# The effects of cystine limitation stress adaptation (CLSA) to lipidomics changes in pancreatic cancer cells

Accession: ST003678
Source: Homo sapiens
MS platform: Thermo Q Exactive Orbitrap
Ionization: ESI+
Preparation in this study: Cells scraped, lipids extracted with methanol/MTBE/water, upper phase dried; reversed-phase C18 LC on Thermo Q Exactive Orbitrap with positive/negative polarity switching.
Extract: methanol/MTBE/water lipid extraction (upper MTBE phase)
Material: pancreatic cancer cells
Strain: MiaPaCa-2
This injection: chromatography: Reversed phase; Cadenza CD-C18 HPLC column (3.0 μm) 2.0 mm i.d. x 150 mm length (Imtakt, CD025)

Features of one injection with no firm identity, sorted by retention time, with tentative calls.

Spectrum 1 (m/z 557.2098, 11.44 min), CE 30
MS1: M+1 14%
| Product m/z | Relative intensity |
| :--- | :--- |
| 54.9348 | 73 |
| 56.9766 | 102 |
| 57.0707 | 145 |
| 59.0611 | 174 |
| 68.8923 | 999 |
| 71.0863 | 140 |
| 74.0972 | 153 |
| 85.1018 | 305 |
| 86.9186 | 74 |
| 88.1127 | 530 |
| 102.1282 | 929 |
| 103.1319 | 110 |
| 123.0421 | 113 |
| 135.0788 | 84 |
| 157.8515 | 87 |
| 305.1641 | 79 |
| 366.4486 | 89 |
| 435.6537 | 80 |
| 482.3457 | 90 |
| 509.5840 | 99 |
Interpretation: By mass alone: 102.1282 C6H16N+, 88.1127 C5H14N+, 85.1018 C6H13+, 74.0972 C4H12N+, 71.0863 C5H11+, 59.0611 C2H7N2+, 57.0707 C4H9+.

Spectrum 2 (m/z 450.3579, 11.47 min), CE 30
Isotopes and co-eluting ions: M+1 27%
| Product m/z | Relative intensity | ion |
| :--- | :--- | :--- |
| 57.0707 | 22 |  |
| 59.0613 | 35 |  |
| 60.0816 | 999 | C3H10N+ |
| 71.0863 | 35 |  |
| 74.0972 | 140 | C4H12N+ |
| 88.1127 | 524 | C5H14N+ |
| 89.1161 | 15 |  |
| 97.0654 | 40 | C6H9O+ |
| 99.0446 | 39 |  |
| 101.0604 | 21 |  |
| 102.1282 | 213 | C6H16N+ |
| 103.1316 | 15 |  |
| 113.0602 | 23 |  |
| 149.0235 | 53 | C8H5O3+ |
Interpretation: Ion formula probably C27H48NO4+.

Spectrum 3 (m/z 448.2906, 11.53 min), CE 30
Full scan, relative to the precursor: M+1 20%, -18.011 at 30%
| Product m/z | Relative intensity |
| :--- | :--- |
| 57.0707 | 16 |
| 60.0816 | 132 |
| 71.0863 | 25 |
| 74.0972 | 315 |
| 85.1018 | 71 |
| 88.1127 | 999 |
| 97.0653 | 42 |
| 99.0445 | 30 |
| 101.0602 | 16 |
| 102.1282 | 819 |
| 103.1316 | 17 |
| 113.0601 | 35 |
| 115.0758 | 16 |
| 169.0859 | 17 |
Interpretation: Ranked ion formulas (unconfirmed): C22H42NO8+ (score 0.89, explains 97%). Assuming C22H42NO8+: peaks explained: 97.0653 C6H9O+, 85.1018 C6H13+.

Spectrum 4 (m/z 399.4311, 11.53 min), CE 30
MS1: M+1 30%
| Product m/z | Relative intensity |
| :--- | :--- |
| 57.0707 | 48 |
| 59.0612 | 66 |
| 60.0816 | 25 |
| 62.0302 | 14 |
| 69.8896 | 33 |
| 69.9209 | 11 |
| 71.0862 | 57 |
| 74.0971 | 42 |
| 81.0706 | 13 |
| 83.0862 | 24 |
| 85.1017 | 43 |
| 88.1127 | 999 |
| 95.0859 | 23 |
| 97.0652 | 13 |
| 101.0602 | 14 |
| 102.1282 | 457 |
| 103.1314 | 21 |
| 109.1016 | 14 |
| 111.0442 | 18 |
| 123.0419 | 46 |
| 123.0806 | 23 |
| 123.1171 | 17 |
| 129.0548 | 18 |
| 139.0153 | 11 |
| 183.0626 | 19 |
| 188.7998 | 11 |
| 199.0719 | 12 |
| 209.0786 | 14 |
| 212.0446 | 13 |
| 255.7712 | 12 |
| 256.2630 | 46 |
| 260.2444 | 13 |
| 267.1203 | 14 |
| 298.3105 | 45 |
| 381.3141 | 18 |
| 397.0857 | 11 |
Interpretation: Ranked ion formulas (unconfirmed): C25H55N2O+ (score 0.52, explains 78%). If right, neutral C25H54N2O, [M+H]+. Assuming C25H55N2O+: fragment formulas: 298.3105 C19H40NO+, 256.2630 C16H34NO+, 102.1282 C6H16N+, 88.1127 C5H14N+, 85.1017 C6H13+, 74.0971 C4H12N+, 71.0862 C5H11+, 59.0612 C2H7N2+, 57.0707 C4H9+.

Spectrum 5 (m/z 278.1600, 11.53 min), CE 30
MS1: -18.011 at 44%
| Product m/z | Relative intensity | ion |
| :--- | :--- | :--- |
| 55.0551 | 40 |  |
| 57.0344 | 111 | C3H5O+ |
| 57.0708 | 85 | C4H9+ |
| 59.0500 | 56 | C3H7O+ |
| 60.0816 | 59 |  |
| 69.0707 | 82 | C5H9+ |
| 73.0655 | 40 |  |
| 81.0705 | 16 |  |
| 90.9772 | 30 |  |
| 95.0860 | 31 |  |
| 97.0653 | 709 | C6H9O+ (C6H15NO5 lost) |
| 99.0445 | 42 | C5H7O2+ (C7H17NO4 lost) |
| 101.0601 | 179 | C5H9O2+ (C7H15NO4 lost) |
| 102.1282 | 15 |  |
| 109.0653 | 81 | C7H9O+ (C5H15NO5 lost) |
| 109.1016 | 14 |  |
| 111.0444 | 45 | C6H7O2+ (C6H17NO4 lost) |
| 113.0600 | 50 | C6H9O2+ (C6H15NO4 lost) |
| 115.0757 | 999 | C6H11O2+ (C6H13NO4 lost) |
| 117.0548 | 18 |  |
| 123.0809 | 73 | C8H11O+ (C4H13NO5 lost) |
| 125.0599 | 229 | C7H9O2+ (C5H15NO4 lost) |
| 127.0756 | 47 | C7H11O2+ (C5H13NO4 lost) |
| 143.0705 | 55 | C7H11O3+ (C5H13NO3 lost) |
| 149.0234 | 154 | C8H5O3+ (C4H19NO3 lost) |
| 153.0550 | 14 |  |
| 162.0993 | 17 |  |
| 164.1070 | 35 |  |
| 165.0545 | 19 |  |
| 165.0909 | 57 | C10H13O2+ (C2H11NO4 lost) |
| 166.0579 | 43 |  |
| 169.0858 | 76 | C9H13O3+ (C3H11NO3 lost) |
| 181.1223 | 18 |  |
| 194.1259 | 19 |  |
| 221.1172 | 85 |  |
| 222.1206 | 236 |  |
Interpretation: C12H24NO6+; most likely C12H20O6 as [M+NH4]+. No structure assigned.

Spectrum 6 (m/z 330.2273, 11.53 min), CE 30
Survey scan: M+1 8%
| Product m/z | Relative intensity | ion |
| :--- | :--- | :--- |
| 57.0707 | 16 |  |
| 59.0612 | 19 |  |
| 60.0816 | 486 | C3H10N+ |
| 74.0972 | 402 | C4H12N+ |
| 85.1018 | 93 | C6H13+ |
| 88.1127 | 550 | C5H14N+ |
| 91.0549 | 11 |  |
| 95.0862 | 16 |  |
| 97.0653 | 42 | C6H9O+ |
| 98.9846 | 318 |  |
| 99.0448 | 15 |  |
| 100.0763 | 11 |  |
| 101.0603 | 10 |  |
| 102.1282 | 999 | C6H16N+ |
| 109.0656 | 10 |  |
| 109.1016 | 20 |  |
| 111.0807 | 14 |  |
| 113.0600 | 19 |  |
| 123.0808 | 43 | C8H11O+ |
| 123.1169 | 11 |  |
| 125.0962 | 12 |  |
| 125.1324 | 10 |  |
| 137.0963 | 18 |  |
| 169.0862 | 49 | C9H13O3+ (C8H19NO2 lost) |
| 176.9893 | 16 |  |
Interpretation: Ion formula probably C17H32NO5+. Another ion of the same compound would help confirm this.

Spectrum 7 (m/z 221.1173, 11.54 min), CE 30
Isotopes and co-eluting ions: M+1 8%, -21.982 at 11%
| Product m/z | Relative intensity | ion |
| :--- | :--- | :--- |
| 57.0707 | 233 | C4H9+ (C9H8O3 lost) |
| 59.0499 | 29 | C3H7O+ (C10H10O2 lost) |
| 85.0292 | 7 |  |
| 87.0447 | 64 | C4H7O2+ (C9H10O lost) |
| 90.9772 | 68 |  |
| 95.0859 | 7 |  |
| 99.0446 | 7 |  |
| 101.0601 | 31 | C5H9O2+ (C8H8O lost) |
| 104.1074 | 21 |  |
| 109.0652 | 15 |  |
| 109.1016 | 7 |  |
| 111.0444 | 20 | C6H7O2+ (C7H10O lost) |
| 113.0602 | 7 |  |
| 118.1229 | 65 |  |
| 121.1017 | 8 |  |
| 123.0806 | 23 | C8H11O+ (C5H6O2 lost) |
| 125.0599 | 29 | C7H9O2+ (C6H8O lost) |
| 133.1014 | 31 | C10H13+ (C3H4O3 lost) |
| 135.0804 | 9 |  |
| 137.0598 | 151 | C8H9O2+ (C5H8O lost) |
| 137.0962 | 14 |  |
| 147.1167 | 7 |  |
| 151.0753 | 7 |  |
| 151.1118 | 34 | C10H15O+ (C3H2O2 lost) |
| 157.1010 | 7 |  |
| 161.0961 | 110 | C11H13O+ (C2H4O2 lost) |
| 163.0753 | 24 | C10H11O2+ (C3H6O lost) |
| 163.1119 | 16 |  |
| 165.0547 | 469 | C9H9O3+ (C4H8 lost) |
| 165.0913 | 14 |  |
| 175.1120 | 61 | C12H15O+ (CH2O2 lost) |
| 179.1067 | 225 | C11H15O2+ (C2H2O lost) |
| 193.1224 | 203 | C12H17O2+ (CO lost) |
| 203.1067 | 40 | C13H15O2+ (H2O lost) |
| 203.1431 | 6 |  |
| 221.1173 | 999 | precursor |
Interpretation: C13H17O3+; most likely C13H16O3 as [M+H]+. No structure assigned.

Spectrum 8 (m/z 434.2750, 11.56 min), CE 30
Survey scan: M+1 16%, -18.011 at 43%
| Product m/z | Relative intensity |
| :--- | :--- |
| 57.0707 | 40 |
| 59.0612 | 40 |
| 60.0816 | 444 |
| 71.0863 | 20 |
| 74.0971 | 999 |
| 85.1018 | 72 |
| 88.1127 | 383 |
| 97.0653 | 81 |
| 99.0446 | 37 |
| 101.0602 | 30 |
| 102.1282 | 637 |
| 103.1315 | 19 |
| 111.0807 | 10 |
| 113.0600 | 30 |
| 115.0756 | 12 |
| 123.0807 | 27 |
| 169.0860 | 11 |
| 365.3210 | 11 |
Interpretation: Ranked ion formulas (unconfirmed): C21H40NO8+ (score 0.89, explains 92%). Assuming C21H40NO8+: peaks explained: 97.0653 C6H9O+, 85.1018 C6H13+, 57.0707 C4H9+.

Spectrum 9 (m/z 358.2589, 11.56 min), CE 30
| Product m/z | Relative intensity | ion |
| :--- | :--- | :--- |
| 55.0550 | 11 |  |
| 59.0612 | 14 |  |
| 60.0816 | 999 | C3H10N+ |
| 69.0706 | 14 |  |
| 71.0863 | 71 | C5H11+ |
| 74.0971 | 474 | C4H12N+ |
| 85.0290 | 16 |  |
| 85.1018 | 90 | C6H13+ |
| 88.1127 | 999 | C5H14N+ |
| 95.0860 | 16 |  |
| 97.0652 | 59 | C6H9O+ |
| 99.0446 | 67 | C5H7O2+ |
| 101.0603 | 14 |  |
| 102.1282 | 913 | C6H16N+ |
| 103.1316 | 11 |  |
| 105.0339 | 11 |  |
| 109.0651 | 36 |  |
| 109.1016 | 18 |  |
| 111.0809 | 12 |  |
| 113.0600 | 16 |  |
| 115.0757 | 14 |  |
| 123.0808 | 49 | C8H11O+ |
| 127.0755 | 12 |  |
| 139.0755 | 11 |  |
| 141.0912 | 15 |  |
| 157.0861 | 13 |  |
| 163.0756 | 18 |  |
| 165.0908 | 15 |  |
Interpretation: Ion formula probably C19H36NO5+. The spectrum may be mixed.

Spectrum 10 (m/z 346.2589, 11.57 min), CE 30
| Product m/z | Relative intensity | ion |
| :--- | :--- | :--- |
| 57.0707 | 20 |  |
| 60.0816 | 303 | C3H10N+ |
| 69.0706 | 17 |  |
| 74.0971 | 510 | C4H12N+ |
| 85.1018 | 89 | C6H13+ |
| 88.1127 | 187 | C5H14N+ |
| 97.0653 | 63 | C6H9O+ |
| 98.9847 | 22 |  |
| 99.0445 | 58 | C5H7O2+ |
| 101.0601 | 31 |  |
| 102.1282 | 999 | C6H16N+ |
| 109.0651 | 21 |  |
| 111.0807 | 30 |  |
| 113.0601 | 61 | C6H9O2+ |
| 115.0757 | 20 |  |
| 123.0807 | 27 |  |
| 169.0862 | 26 |  |
| 185.0810 | 21 |  |
Interpretation: Ion formula probably C18H36NO5+. The spectrum may be mixed.

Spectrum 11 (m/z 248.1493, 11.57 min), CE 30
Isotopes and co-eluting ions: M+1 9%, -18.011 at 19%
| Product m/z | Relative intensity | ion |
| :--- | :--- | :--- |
| 53.0031 | 186 | C3HO+ (C8H21NO4 lost) |
| 53.0394 | 74 | C4H5+ (C7H17NO5 lost) |
| 55.0551 | 109 | C4H7+ (C7H15NO5 lost) |
| 57.0344 | 396 | C3H5O+ (C8H17NO4 lost) |
| 59.0500 | 962 | C3H7O+ (C8H15NO4 lost) |
| 60.0816 | 528 |  |
| 61.0292 | 97 | C2H5O2+ (C9H17NO3 lost) |
| 67.0550 | 75 | C5H7+ (C6H15NO5 lost) |
| 71.0499 | 640 | C4H7O+ (C7H15NO4 lost) |
| 73.0655 | 102 | C4H9O+ (C7H13NO4 lost) |
| 74.0972 | 921 |  |
| 83.0496 | 68 | C5H7O+ (C6H15NO4 lost) |
| 85.0290 | 74 | C4H5O2+ (C7H17NO3 lost) |
| 85.0654 | 362 | C5H9O+ (C6H13NO4 lost) |
| 93.0705 | 67 | C7H9+ (C4H13NO5 lost) |
| 95.0862 | 89 | C7H11+ (C4H11NO5 lost) |
| 97.0653 | 590 | C6H9O+ (C5H13NO4 lost) |
| 99.0446 | 832 | C5H7O2+ (C6H15NO3 lost) |
| 101.0602 | 999 | C5H9O2+ (C6H13NO3 lost) |
| 111.0445 | 195 | C6H7O2+ (C5H15NO3 lost) |
| 111.0809 | 417 | C7H11O+ (C4H11NO4 lost) |
| 113.0600 | 758 | C6H9O2+ (C5H13NO3 lost) |
| 123.0807 | 319 | C8H11O+ (C3H11NO4 lost) |
| 131.0704 | 193 | C6H11O3+ (C5H11NO2 lost) |
| 137.0961 | 189 | C9H13O+ (C2H9NO4 lost) |
| 139.0756 | 85 | C8H11O2+ (C3H11NO3 lost) |
| 141.0910 | 78 | C8H13O2+ (C3H9NO3 lost) |
| 153.0910 | 102 | C9H13O2+ (C2H9NO3 lost) |
| 155.1073 | 92 | C9H15O2+ (C2H7NO3 lost) |
| 157.0860 | 75 | C8H13O3+ (C3H9NO2 lost) |
| 171.0652 | 451 | C8H11O4+ (C3H11NO lost) |
| 171.1022 | 82 | C9H15O3+ (C2H7NO2 lost) |
| 177.0912 | 64 | C11H13O2+ (H9NO3 lost) |
| 195.1013 | 180 | C11H15O3+ (2 H2O + NH3 lost) |
| 213.1123 | 101 | C11H17O4+ (H2O + NH3 lost) |
| 225.0433 | 111 |  |
Interpretation: Ion formula probably C11H22NO5+.

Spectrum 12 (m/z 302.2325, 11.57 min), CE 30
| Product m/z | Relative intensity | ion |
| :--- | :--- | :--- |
| 59.0500 | 19 |  |
| 59.0611 | 18 |  |
| 60.0816 | 579 |  |
| 68.9605 | 83 |  |
| 71.0862 | 17 |  |
| 74.0972 | 309 |  |
| 85.1018 | 79 | C6H13+ |
| 88.1127 | 327 |  |
| 95.0860 | 39 |  |
| 97.0654 | 140 | C6H9O+ |
| 99.0446 | 221 | C5H7O2+ |
| 99.0808 | 19 |  |
| 101.0602 | 72 | C5H9O2+ |
| 102.1282 | 999 |  |
| 107.0857 | 16 |  |
| 109.0653 | 35 |  |
| 111.0443 | 47 | C6H7O2+ (C10H25NO2 lost) |
| 111.0808 | 17 |  |
| 113.0602 | 68 | C6H9O2+ (C10H23NO2 lost) |
| 115.0757 | 20 |  |
| 123.0806 | 90 | C8H11O+ (C8H21NO3 lost) |
| 125.0601 | 49 | C7H9O2+ (C9H23NO2 lost) |
| 125.0964 | 16 |  |
| 127.0755 | 53 | C7H11O2+ (C9H21NO2 lost) |
| 137.0962 | 58 | C9H13O+ (C7H19NO3 lost) |
| 139.0755 | 34 |  |
| 141.0545 | 17 |  |
| 155.1070 | 15 |  |
| 157.0861 | 46 | C8H13O3+ (C8H19NO lost) |
| 163.0753 | 15 |  |
| 165.0910 | 19 |  |
| 167.0704 | 45 |  |
| 167.1067 | 33 |  |
| 169.0858 | 42 |  |
| 183.1017 | 15 |  |
| 209.1170 | 16 |  |
Interpretation: Ion formula probably C16H32NO4+. The spectrum may be mixed.

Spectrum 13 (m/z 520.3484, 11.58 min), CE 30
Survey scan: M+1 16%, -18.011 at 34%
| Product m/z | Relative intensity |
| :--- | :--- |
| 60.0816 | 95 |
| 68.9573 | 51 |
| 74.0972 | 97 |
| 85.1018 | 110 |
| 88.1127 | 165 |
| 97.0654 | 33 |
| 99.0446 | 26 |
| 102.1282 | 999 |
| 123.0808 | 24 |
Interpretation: Ranked ion formulas (unconfirmed): C26H50NO9+ (score 0.86, explains 93%). Assuming C26H50NO9+: assigned ions: 102.1282 C6H16N+, 88.1127 C5H14N+, 85.1018 C6H13+, 74.0972 C4H12N+, 60.0816 C3H10N+.

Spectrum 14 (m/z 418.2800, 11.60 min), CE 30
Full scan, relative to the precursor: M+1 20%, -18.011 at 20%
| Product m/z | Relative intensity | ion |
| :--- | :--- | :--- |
| 57.0707 | 11 |  |
| 60.0816 | 92 |  |
| 74.0971 | 168 |  |
| 85.1018 | 97 | C6H13+ |
| 88.1127 | 115 |  |
| 97.0653 | 15 |  |
| 99.0445 | 11 |  |
| 102.1282 | 999 |  |
Interpretation: Ion formula probably C21H40NO7+. The call may need more than this one scan.

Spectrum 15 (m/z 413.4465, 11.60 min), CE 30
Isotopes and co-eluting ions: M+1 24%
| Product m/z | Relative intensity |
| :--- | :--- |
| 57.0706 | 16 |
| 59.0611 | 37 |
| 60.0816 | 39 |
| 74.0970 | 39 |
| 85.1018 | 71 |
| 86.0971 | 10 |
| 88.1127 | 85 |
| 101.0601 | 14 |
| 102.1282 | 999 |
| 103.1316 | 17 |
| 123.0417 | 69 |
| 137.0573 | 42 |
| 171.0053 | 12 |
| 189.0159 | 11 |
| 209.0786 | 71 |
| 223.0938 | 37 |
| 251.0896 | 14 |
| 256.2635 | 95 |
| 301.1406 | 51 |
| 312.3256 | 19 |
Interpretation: Ranked ion formulas (unconfirmed): C26H57N2O+ (score 0.78, explains 62%). If right, neutral C26H56N2O, [M+H]+. Assuming C26H57N2O+: fragment formulas: 256.2635 C16H34NO+, 102.1282 C6H16N+, 88.1127 C5H14N+, 85.1018 C6H13+.

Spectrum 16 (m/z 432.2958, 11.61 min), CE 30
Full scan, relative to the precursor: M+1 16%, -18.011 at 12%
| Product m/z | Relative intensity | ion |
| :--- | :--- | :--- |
| 60.0816 | 171 |  |
| 71.0863 | 23 |  |
| 74.0971 | 268 |  |
| 85.1018 | 77 | C6H13+ |
| 88.1126 | 836 |  |
| 97.0653 | 26 |  |
| 99.0446 | 24 |  |
| 102.1282 | 999 |  |
| 123.0807 | 17 |  |
Interpretation: Ion formula probably C22H42NO7+.
